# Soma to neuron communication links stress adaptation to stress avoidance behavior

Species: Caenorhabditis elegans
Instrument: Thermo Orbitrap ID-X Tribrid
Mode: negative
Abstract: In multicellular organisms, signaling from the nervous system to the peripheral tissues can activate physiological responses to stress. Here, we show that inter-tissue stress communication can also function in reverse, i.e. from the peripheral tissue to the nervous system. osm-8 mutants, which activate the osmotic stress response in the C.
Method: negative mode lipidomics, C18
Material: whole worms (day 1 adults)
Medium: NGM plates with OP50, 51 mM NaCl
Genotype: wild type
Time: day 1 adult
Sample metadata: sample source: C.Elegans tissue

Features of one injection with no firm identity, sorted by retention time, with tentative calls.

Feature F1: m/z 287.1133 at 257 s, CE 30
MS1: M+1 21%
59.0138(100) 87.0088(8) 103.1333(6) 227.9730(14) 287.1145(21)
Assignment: Tentative composition C13H19O7-. (p = 0.56).
Annotated peaks: 59.0138 = C2H3O2-; 87.0088 = C3H3O3-; 287.1145 = precursor

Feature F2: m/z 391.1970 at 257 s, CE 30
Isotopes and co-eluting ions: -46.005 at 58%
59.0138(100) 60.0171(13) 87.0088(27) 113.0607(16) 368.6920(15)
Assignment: Tentative composition C18H31O9-. (p = 0.72).
Annotated peaks: 59.0138 = C2H3O2-; 87.0088 = C3H3O3-; 113.0607 = C6H9O2-

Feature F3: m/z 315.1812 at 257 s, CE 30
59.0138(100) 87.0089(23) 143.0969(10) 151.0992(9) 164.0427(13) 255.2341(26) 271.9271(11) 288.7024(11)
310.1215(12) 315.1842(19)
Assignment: The ion is C16H27O6-. This scan alone may not settle the call. (p = 0.97) The spectrum may be mixed.
Annotated peaks: 59.0138 = C2H3O2-; 87.0089 = C3H3O3-; 315.1842 = precursor

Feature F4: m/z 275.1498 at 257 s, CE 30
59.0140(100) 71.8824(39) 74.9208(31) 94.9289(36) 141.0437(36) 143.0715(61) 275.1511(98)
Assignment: Tentative composition C13H23O6-. (p = 0.74) The spectrum may be mixed.
Annotated peaks: 59.0140 = C2H3O2-; 143.0715 = C7H11O3- (loss of C6H12O3); 275.1511 = precursor

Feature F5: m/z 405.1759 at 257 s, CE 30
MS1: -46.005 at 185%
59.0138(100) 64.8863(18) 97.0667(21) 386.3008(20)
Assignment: Tentative composition C18H29O10-. (p = 0.86).
Annotated peaks: 59.0138 = C2H3O2-; 97.0667 = C6H9O-

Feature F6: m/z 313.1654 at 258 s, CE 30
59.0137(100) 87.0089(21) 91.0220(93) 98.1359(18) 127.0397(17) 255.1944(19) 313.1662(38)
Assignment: Tentative composition C16H25O6-. This scan alone may not settle the call. (p = 0.85) The spectrum may be mixed.
Annotated peaks: 59.0137 = C2H3O2-; 87.0089 = C3H3O3-; 127.0397 = C6H7O3- (loss of C10H18O3); 313.1662 = precursor

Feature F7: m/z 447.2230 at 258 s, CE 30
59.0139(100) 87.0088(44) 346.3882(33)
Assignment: Tentative composition C21H35O10-. (p = 0.89) The spectrum may be mixed.
Annotated peaks: 59.0139 = C2H3O2-; 87.0088 = C3H3O3-

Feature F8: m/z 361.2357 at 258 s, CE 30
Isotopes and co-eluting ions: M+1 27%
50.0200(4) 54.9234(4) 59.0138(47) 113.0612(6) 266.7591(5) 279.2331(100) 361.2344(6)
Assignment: Unknown.

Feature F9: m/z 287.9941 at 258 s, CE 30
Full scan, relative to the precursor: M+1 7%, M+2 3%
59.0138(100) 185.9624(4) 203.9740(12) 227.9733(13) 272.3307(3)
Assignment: Precursor loses C2H4O2 to 227.9733. Formula candidates: C8H8N3O5P2- (92% of fragment height); C6H11NO8PS- (92% of fragment height).

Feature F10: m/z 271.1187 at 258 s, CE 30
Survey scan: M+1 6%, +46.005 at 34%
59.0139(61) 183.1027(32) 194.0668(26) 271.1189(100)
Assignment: Tentative composition C13H19O6-. (p = 0.64).
Annotated peaks: 59.0139 = C2H3O2-; 183.1027 = C10H15O3- (loss of C3H4O3); 271.1189 = precursor

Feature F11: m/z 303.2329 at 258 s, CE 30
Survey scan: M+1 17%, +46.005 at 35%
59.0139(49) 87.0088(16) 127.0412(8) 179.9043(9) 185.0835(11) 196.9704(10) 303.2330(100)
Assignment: Tentative composition C20H31O2-.

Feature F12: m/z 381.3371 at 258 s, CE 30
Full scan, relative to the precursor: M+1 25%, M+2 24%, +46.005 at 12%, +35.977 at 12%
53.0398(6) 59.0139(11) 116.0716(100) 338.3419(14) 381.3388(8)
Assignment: The ion is C24H45O3-. This scan alone may not settle the call. Much of the strong signal is not assigned to this ion.

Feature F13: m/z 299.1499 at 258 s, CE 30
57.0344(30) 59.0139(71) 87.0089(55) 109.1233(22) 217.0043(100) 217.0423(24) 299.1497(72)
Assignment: Tentative composition C15H23O6-. This scan alone may not settle the call. (p = 0.72) The spectrum may be mixed.
Annotated peaks: 57.0344 = C3H5O-; 59.0139 = C2H3O2-; 87.0089 = C3H3O3-; 299.1497 = precursor

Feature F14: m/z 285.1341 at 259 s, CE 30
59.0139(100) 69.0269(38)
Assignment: The ion is C14H21O6-. This scan alone may not settle the call. (p = 0.95) The spectrum may be mixed.
Annotated peaks: 59.0139 = C2H3O2-

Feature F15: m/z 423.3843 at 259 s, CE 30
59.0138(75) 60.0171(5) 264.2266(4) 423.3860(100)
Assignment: Tentative composition C27H51O3-. (p = 0.64) The spectrum may be mixed.
Annotated peaks: 59.0138 = C2H3O2-; 423.3860 = precursor

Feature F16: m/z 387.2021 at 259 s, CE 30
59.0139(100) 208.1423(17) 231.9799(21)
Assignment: Tentative composition C19H31O8-. (p = 0.71) The spectrum may be mixed.
Annotated peaks: 59.0139 = C2H3O2-

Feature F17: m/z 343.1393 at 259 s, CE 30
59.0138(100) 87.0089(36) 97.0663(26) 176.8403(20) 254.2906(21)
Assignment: Tentative composition C16H23O8-. (p = 0.68) The spectrum may be mixed.
Annotated peaks: 59.0138 = C2H3O2-; 87.0089 = C3H3O3-; 97.0663 = C6H9O-

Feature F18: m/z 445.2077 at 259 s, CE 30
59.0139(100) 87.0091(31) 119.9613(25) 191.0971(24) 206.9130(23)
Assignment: Tentative composition C21H33O10-. Another ion of the same compound would help confirm this. (p = 0.82) The spectrum may be mixed.
Annotated peaks: 59.0139 = C2H3O2-; 87.0091 = C3H3O3-

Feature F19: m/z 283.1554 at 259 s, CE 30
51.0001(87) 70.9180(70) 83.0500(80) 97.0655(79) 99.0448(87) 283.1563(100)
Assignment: The ion is C15H23O5-. This scan alone may not settle the call. (p = 0.98) The spectrum may be mixed.
Annotated peaks: 83.0500 = C5H7O-; 97.0655 = C6H9O- (loss of C9H14O4); 99.0448 = C5H7O2- (loss of C10H16O3); 283.1563 = precursor

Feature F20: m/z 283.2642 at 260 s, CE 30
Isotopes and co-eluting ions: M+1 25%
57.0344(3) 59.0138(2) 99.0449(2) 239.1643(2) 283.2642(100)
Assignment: C18H35O2-; most likely C18H36O2 as [M-H]-. No structure assigned. (p = 0.73).
Annotated peaks: 57.0344 = C3H5O-; 59.0138 = C2H3O2-; 99.0449 = C5H7O2- (loss of C13H28); 283.2642 = precursor

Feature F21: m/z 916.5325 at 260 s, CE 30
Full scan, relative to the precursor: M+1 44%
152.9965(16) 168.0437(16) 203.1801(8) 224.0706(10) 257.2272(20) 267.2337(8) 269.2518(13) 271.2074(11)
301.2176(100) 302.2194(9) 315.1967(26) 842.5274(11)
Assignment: Tentative composition C48H80NNaO12P-. Another ion of the same compound would help confirm this. (p = 0.88).
Annotated peaks: 203.1801 = C15H23-; 257.2272 = C19H29-; 267.2337 = C17H31O2-; 271.2074 = C19H27O-; 301.2176 = C20H29O2-; 315.1967 = C20H27O3-

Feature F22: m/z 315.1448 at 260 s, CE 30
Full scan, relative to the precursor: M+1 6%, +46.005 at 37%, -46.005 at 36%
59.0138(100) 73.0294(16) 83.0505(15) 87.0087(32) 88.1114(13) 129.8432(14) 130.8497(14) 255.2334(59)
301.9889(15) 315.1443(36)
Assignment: Tentative composition C15H23O7-. This scan alone may not settle the call. (p = 0.71).
Annotated peaks: 59.0138 = C2H3O2-; 73.0294 = C3H5O2-; 83.0505 = C5H7O-; 87.0087 = C3H3O3-; 315.1443 = precursor
